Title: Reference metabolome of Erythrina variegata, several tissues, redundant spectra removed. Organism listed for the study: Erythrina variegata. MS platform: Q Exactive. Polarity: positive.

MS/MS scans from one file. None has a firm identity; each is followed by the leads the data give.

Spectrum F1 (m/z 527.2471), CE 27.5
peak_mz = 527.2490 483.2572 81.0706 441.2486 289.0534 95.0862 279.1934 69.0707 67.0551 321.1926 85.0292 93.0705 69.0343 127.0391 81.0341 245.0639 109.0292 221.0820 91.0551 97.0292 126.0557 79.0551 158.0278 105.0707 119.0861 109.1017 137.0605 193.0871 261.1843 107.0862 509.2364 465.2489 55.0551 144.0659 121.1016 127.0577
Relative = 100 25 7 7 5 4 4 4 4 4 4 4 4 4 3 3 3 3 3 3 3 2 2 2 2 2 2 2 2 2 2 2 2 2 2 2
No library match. Formula: undetermined. Losses from the precursor: CO2 to 483.2572, C3H2O3 to 441.2486. Low-mass fragments fit 144.0659 C6H10NO3+, 137.0605 C8H9O2+, 127.0391 C6H7O3+, 126.0557 C6H8NO2+, 121.1016 C9H13+, 119.0861 C9H11+, 109.1017 C8H13+, 107.0862 C8H11+, 97.0292 C5H5O2+, 95.0862 C7H11+, 93.0705 C7H9+, 85.0292 C4H5O2+, 81.0706 C6H9+, 81.0341 C5H5O+.

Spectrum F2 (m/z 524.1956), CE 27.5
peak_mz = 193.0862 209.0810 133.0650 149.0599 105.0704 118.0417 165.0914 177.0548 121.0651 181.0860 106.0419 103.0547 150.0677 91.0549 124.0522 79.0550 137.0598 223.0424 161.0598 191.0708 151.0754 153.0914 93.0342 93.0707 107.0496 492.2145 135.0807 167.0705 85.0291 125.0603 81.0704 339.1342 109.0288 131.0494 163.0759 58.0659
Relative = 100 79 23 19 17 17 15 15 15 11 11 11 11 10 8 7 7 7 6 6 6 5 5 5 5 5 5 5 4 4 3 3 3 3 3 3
Best ion formula, uncertain: C25H34NO9S+.
Assigned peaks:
79.0550 = C6H7+
85.0291 = C4H5O2+
91.0549 = C7H7+
93.0342 = C6H5O+
93.0707 = C7H9+
103.0547 = C8H7+
105.0704 = C8H9+
106.0419 = C7H6O+•
107.0496 = C7H7O+
118.0417 = C8H6O+•
121.0651 = C8H9O+
133.0650 = C9H9O+
135.0807 = C9H11O+
137.0598 = C8H9O2+
149.0599 = C9H9O2+
150.0677 = C9H10O2+•
151.0754 = C9H11O2+
153.0914 = C9H13O2+
161.0598 = C10H9O2+
165.0914 = C10H13O2+
167.0705 = C9H11O3+
177.0548 = C10H9O3+
181.0860 = C10H13O3+
191.0708 = C11H11O3+
193.0862 = C11H13O3+
209.0810 = C11H13O4+
223.0424 = C11H11O3S+

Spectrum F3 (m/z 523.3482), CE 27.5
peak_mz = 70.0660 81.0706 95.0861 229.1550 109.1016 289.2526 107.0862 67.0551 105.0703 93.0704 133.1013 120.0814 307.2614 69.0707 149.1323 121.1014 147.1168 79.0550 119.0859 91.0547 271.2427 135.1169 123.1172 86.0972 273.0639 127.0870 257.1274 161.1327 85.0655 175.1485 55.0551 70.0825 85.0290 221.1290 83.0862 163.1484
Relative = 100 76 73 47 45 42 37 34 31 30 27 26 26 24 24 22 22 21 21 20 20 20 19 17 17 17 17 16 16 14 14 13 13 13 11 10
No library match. Formula: undetermined. Low-mass fragments fit 163.1484 C12H19+, 161.1327 C12H17+, 149.1323 C11H17+, 147.1168 C11H15+, 135.1169 C10H15+, 133.1013 C10H13+, 127.0870 C6H11N2O+, 123.1172 C9H15+, 121.1014 C9H13+, 120.0814 C8H10N+, 119.0859 C9H11+, 109.1016 C8H13+, 107.0862 C8H11+, 105.0703 C8H9+, 95.0861 C7H11+, 93.0704 C7H9+, 91.0547 C7H7+, 85.0655 C5H9O+, 85.0290 C4H5O2+, 83.0862 C6H11+, 81.0706 C6H9+.

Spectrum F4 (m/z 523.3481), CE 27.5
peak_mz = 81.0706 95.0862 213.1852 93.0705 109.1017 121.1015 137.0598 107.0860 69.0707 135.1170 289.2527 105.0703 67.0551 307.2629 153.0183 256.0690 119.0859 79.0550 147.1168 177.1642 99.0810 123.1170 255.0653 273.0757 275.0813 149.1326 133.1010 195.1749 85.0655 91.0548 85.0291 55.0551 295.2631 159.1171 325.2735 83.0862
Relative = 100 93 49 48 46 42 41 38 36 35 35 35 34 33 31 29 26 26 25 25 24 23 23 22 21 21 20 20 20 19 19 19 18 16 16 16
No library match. Formula: undetermined. Low-mass fragments fit 159.1171 C12H15+, 149.1326 C11H17+, 147.1168 C11H15+, 135.1170 C10H15+, 133.1010 C10H13+, 123.1170 C9H15+, 121.1015 C9H13+, 119.0859 C9H11+, 109.1017 C8H13+, 107.0860 C8H11+, 105.0703 C8H9+, 99.0810 C6H11O+, 95.0862 C7H11+, 93.0705 C7H9+, 91.0548 C7H7+, 85.0655 C5H9O+, 85.0291 C4H5O2+, 83.0862 C6H11+, 81.0706 C6H9+.

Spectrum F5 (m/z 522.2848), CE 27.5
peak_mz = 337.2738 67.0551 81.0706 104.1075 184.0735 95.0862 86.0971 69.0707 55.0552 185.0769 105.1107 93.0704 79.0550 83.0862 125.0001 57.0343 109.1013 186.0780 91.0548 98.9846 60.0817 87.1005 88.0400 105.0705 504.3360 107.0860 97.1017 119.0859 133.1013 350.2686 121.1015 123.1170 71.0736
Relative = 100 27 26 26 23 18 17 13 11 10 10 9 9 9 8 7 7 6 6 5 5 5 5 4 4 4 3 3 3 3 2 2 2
A weak lead: LPS 18:2, C24H44NO9P, [M+H]+.
Assigned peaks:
55.0552 = C4H7+
57.0343 = C3H5O+
60.0817 = C3H10N+
67.0551 = C5H7+
69.0707 = C5H9+
79.0550 = C6H7+
81.0706 = C6H9+
83.0862 = C6H11+
86.0971 = C5H12N+
88.0400 = C3H6NO2+
91.0548 = C7H7+
93.0704 = C7H9+
95.0862 = C7H11+
98.9846 = H4O4P+
104.1075 = C5H14NO+
105.0705 = C8H9+
109.1013 = C8H13+
125.0001 = C2H6O4P+
184.0735 = C5H15NO4P+
337.2738 = C21H37O3+ (loss of C3H8NO6P)

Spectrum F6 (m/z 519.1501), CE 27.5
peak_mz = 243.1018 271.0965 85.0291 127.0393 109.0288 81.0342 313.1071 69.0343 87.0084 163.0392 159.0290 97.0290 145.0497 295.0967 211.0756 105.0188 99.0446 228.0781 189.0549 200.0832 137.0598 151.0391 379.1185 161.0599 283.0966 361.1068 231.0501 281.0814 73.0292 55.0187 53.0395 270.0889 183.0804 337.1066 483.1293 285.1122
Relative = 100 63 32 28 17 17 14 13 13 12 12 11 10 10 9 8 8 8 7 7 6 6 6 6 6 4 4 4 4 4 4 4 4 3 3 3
[M+H]+ of C25H26O12; a weak lead is 6'-Malonyl-3-Glu Medicarpin (NMR), COc1ccc2c(c1)OC1c3ccc(OC4OC(COC(=O)CC(=O)O)C(O)C(O)C4O)cc3OCC21 or something close to it.
Ranked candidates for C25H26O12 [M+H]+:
6'-Malonyl-3-Glu Medicarpin (NMR), COc1ccc2c(c1)OC1c3ccc(OC4OC(COC(=O)CC(=O)O)C(O)C(O)C4O)cc3OCC21, p=0.52
not listed, p=0.48
Assigned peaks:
69.0343 = C4H5O+
73.0292 = C3H5O2+
81.0342 = C5H5O+
85.0291 = C4H5O2+
87.0084 = C3H3O3+
97.0290 = C5H5O2+
99.0446 = C5H7O2+
105.0188 = C3H5O4+
109.0288 = C6H5O2+
127.0393 = C6H7O3+
137.0598 = C8H9O2+
145.0497 = C6H9O4+
151.0391 = C8H7O3+
159.0290 = C6H7O5+
161.0599 = C10H9O2+
163.0392 = C9H7O3+
189.0549 = C11H9O3+
211.0756 = C14H11O2+
231.0501 = C9H11O7+
243.1018 = C15H15O3+
271.0965 = C16H15O4+
281.0814 = C17H13O4+
283.0966 = C17H15O4+
295.0967 = C18H15O4+
313.1071 = C18H17O5+
361.1068 = C22H17O5+ (loss of C3H10O7)
379.1185 = C22H19O6+ (loss of C3H8O6)

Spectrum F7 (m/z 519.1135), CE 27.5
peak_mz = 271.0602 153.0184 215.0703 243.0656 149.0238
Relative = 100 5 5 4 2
Likely O=C(O)CC(=O)OCC1OC(Oc2cc(O)c3c(=O)cc(-c4ccc(O)cc4)oc3c2)C(O)C(O)C1O or a close isomer (C24H22O13, [M+H]+).
Assigned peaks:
153.0184 = C7H5O4+
215.0703 = C13H11O3+
271.0602 = C15H11O5+

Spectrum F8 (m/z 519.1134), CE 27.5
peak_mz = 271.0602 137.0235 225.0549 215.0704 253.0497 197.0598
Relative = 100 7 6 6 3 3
Likely O=C(O)CC(=O)OCC1OC(Oc2cc(O)c3c(=O)cc(-c4ccc(O)cc4)oc3c2)C(O)C(O)C1O or a close isomer (C24H22O13, [M+H]+).
Assigned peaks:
137.0235 = C7H5O3+
215.0704 = C13H11O3+
225.0549 = C14H9O3+
271.0602 = C15H11O5+

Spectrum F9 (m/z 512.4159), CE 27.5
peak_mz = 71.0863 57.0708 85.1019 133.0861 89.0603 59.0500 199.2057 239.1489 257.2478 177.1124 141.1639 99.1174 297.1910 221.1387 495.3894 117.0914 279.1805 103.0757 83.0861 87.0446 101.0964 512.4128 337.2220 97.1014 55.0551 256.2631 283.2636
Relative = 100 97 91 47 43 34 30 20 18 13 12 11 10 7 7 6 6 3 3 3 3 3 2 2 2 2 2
[M+NH4]+ of C26H54O8; a weak lead is Dodecylheptaglycol, CCCCCCCCCCCCOCCOCCOCCOCCOCCOCCOCCO or something close to it. Class: Organooxygen compounds.
Assigned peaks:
57.0708 = C4H9+
59.0500 = C3H7O+
71.0863 = C5H11+
85.1019 = C6H13+
89.0603 = C4H9O2+
99.1174 = C7H15+
117.0914 = C6H13O2+
133.0861 = C6H13O3+
141.1639 = C10H21+
177.1124 = C8H17O4+
199.2057 = C13H27O+
221.1387 = C10H21O5+
239.1489 = C10H23O6+
257.2478 = C16H33O2+
279.1805 = C13H27O6+
297.1910 = C13H29O7+
495.3894 = C26H55O8+ (loss of NH3)
512.4128 = C26H58NO8+ precursor

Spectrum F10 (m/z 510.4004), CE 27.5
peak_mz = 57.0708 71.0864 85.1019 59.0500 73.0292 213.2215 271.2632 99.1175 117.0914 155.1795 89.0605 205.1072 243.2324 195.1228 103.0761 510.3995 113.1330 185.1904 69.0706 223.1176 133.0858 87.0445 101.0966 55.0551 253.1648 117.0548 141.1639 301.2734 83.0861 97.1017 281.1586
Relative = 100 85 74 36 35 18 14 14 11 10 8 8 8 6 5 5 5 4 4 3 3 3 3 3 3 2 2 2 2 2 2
Ion C26H56NO8+, likely [M+NH4]+ of C26H52O8; structure open.
Assigned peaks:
57.0708 = C4H9+
59.0500 = C3H7O+
71.0864 = C5H11+
73.0292 = C3H5O2+
85.1019 = C6H13+
89.0605 = C4H9O2+
99.1175 = C7H15+
103.0761 = C5H11O2+
113.1330 = C8H17+
117.0914 = C6H13O2+
155.1795 = C11H23+
185.1904 = C12H25O+
195.1228 = C8H19O5+
205.1072 = C9H17O5+
213.2215 = C14H29O+
243.2324 = C15H31O2+
271.2632 = C17H35O2+
510.3995 = C26H56NO8+ precursor

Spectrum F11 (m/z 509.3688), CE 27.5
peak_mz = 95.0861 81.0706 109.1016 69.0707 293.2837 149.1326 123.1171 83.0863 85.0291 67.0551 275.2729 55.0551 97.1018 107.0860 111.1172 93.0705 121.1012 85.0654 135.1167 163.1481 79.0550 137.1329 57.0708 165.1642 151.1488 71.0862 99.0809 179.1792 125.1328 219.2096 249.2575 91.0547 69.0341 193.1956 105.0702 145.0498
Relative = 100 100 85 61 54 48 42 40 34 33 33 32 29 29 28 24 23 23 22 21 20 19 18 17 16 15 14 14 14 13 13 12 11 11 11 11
Best ion formula, uncertain: C26H53O9+.
Assigned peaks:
55.0551 = C4H7+
57.0708 = C4H9+
67.0551 = C5H7+
69.0341 = C4H5O+
69.0707 = C5H9+
71.0862 = C5H11+
79.0550 = C6H7+
81.0706 = C6H9+
83.0863 = C6H11+
85.0291 = C4H5O2+
85.0654 = C5H9O+
91.0547 = C7H7+
93.0705 = C7H9+
95.0861 = C7H11+
97.1018 = C7H13+
99.0809 = C6H11O+
105.0702 = C8H9+
107.0860 = C8H11+
109.1016 = C8H13+
111.1172 = C8H15+
121.1012 = C9H13+
123.1171 = C9H15+
125.1328 = C9H17+
135.1167 = C10H15+
137.1329 = C10H17+
145.0498 = C6H9O4+
149.1326 = C11H17+
151.1488 = C11H19+
163.1481 = C12H19+
165.1642 = C12H21+
179.1792 = C13H23+
193.1956 = C14H25+
249.2575 = C18H33+
275.2729 = C20H35+

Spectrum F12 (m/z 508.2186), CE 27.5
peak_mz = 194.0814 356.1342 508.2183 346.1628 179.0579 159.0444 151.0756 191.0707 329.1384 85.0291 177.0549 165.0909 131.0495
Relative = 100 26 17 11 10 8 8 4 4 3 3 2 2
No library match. Candidate ion formulas, none certain: C25H34NO10+, score 0.80; C26H38NO5S2+, score 0.14. The first would be C25H30O10 as [M+NH4]+. Assuming C25H34NO10+: peaks explained: 356.1342 C16H22NO8+, 329.1384 C19H21O5+, 194.0814 C10H12NO3+, 191.0707 C11H11O3+, 159.0444 C10H7O2+, 151.0756 C9H11O2+.

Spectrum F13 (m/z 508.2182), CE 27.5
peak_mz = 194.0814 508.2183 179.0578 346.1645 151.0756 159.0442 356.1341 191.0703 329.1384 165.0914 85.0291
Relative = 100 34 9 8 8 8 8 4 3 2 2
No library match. Candidate ion formulas, none certain: C25H34NO10+, score 0.90; C26H38NO5S2+, score 0.09. Assuming C25H34NO10+: main product ions: 356.1341 C16H22NO8+, 346.1645 C19H24NO5+, 194.0814 C10H12NO3+, 191.0703 C11H11O3+, 159.0442 C10H7O2+, 151.0756 C9H11O2+.

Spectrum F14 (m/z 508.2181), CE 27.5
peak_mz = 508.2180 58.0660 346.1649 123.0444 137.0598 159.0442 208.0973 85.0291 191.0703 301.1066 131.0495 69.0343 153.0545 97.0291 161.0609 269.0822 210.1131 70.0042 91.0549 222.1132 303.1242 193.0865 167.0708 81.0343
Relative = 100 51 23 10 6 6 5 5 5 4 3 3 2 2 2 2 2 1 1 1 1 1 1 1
Best ion formula, uncertain: C25H34NO10+.
Assigned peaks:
58.0660 = C3H8N+
69.0343 = C4H5O+
85.0291 = C4H5O2+
123.0444 = C7H7O2+
131.0495 = C9H7O+
137.0598 = C8H9O2+
153.0545 = C8H9O3+
159.0442 = C10H7O2+
191.0703 = C11H11O3+
208.0973 = C11H14NO3+
301.1066 = C17H17O5+
346.1649 = C19H24NO5+ (loss of C6H10O5)
508.2180 = C25H34NO10+ precursor

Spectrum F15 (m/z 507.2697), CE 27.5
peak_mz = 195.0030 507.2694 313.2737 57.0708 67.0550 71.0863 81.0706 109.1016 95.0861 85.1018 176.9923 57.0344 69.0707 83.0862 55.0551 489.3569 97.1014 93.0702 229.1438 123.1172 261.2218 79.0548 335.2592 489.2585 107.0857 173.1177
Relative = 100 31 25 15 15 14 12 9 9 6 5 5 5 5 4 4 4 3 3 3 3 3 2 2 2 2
Probably LPG 16:0, C22H45O9P, as [M+Na]+.
Assigned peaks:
55.0551 = C4H7+
57.0344 = C3H5O+
57.0708 = C4H9+
67.0550 = C5H7+
69.0707 = C5H9+
71.0863 = C5H11+
81.0706 = C6H9+
83.0862 = C6H11+
85.1018 = C6H13+
95.0861 = C7H11+
109.1016 = C8H13+
176.9923 = C3H7NaO5P+
195.0030 = C3H9NaO6P+
313.2737 = C19H37O3+ (loss of C3H8NaO6P)
507.2694 = C22H45NaO9P+ precursor

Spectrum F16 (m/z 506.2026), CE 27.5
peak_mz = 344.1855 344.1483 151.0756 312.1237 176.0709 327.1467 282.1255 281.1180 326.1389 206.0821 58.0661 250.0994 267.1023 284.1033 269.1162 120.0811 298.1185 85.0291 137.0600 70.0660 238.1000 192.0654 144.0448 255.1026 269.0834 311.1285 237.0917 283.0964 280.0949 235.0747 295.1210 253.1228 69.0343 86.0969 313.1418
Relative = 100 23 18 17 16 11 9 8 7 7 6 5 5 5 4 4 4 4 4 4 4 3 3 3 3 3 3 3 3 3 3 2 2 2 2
Best ion formula, uncertain: C25H32NO10+.
Ranked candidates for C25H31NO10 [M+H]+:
Alangiside, C=CC1C(OC2OC(CO)C(O)C(O)C2O)OC=C2C(=O)N3CCc4cc(OC)c(O)cc4C3CC21, p=0.08
Cimicifugamide, COc1cc(CCNC(=O)C=Cc2ccc(OC3OC(CO)C(O)C(O)C3O)c(OC)c2)ccc1O, p=0.03
not listed, p=0.89
Assigned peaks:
58.0661 = C3H8N+
85.0291 = C4H5O2+
120.0811 = C8H10N+
151.0756 = C9H11O2+
176.0709 = C10H10NO2+
206.0821 = C11H12NO3+
267.1023 = C17H15O3+
281.1180 = C18H17O3+
312.1237 = C18H18NO4+ (loss of C7H14O6)
326.1389 = C19H20NO4+ (loss of C6H12O6)
327.1467 = C19H21NO4+•
344.1483 = C19H22NO5+ (loss of C6H10O5)
344.1855 = C20H26NO4+ (loss of C5H6O6)
